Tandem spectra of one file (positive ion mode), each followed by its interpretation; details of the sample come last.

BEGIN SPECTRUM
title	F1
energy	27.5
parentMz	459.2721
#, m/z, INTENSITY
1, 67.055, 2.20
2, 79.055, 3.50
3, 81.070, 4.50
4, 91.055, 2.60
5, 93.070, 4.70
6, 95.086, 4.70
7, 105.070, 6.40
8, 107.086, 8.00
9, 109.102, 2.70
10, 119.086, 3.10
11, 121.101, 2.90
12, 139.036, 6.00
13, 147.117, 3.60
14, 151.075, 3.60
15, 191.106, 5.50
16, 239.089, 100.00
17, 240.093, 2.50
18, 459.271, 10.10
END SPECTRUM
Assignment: By mass alone: 107.086 C8H11+, 105.070 C8H9+. Candidate ion formulas, none certain: C25H40NaO6+ (90% of fragment height).

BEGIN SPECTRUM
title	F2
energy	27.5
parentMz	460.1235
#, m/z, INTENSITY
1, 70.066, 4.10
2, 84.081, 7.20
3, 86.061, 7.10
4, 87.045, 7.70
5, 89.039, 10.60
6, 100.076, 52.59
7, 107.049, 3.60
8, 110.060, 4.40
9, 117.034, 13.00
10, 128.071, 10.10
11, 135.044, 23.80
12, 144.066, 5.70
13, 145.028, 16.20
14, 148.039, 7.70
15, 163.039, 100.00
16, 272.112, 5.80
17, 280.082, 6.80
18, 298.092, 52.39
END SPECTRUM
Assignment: Tentative composition C22H22NO10+. Confidence 0.84.
Annotated peaks: 298.092: C13H16NO7+; 280.082: C13H14NO6+; 163.039: C9H7O3+; 148.039: C8H6NO2+; 145.028: C9H5O2+; 144.066: C6H10NO3+; 135.044: C8H7O2+; 128.071: C6H10NO2+; 117.034: C8H5O+; 110.060: C6H8NO+; 100.076: C5H10NO+; 89.039: C7H5+; 87.045: C4H7O2+; 86.061: C4H8NO+; 84.081: C5H10N+; 70.066: C4H8N+

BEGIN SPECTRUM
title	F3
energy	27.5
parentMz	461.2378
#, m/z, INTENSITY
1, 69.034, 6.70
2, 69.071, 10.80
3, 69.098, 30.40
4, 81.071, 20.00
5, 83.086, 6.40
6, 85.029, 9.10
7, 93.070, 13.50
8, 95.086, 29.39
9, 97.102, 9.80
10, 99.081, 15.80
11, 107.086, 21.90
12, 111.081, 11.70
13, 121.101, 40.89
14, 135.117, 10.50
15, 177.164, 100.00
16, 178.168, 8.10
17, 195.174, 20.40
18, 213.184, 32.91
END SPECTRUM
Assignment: Likely formula C22H36O10 ([M+H]+, ion C22H37O10+). Confidence 0.72.
Annotated peaks: 213.184: C13H25O2+; 195.174: C13H23O+; 177.164: C13H21+; 135.117: C10H15+; 121.101: C9H13+; 111.081: C7H11O+; 107.086: C8H11+; 99.081: C6H11O+; 97.102: C7H13+; 95.086: C7H11+; 93.070: C7H9+; 85.029: C4H5O2+; 83.086: C6H11+; 81.071: C6H9+; 69.071: C5H9+; 69.034: C4H5O+
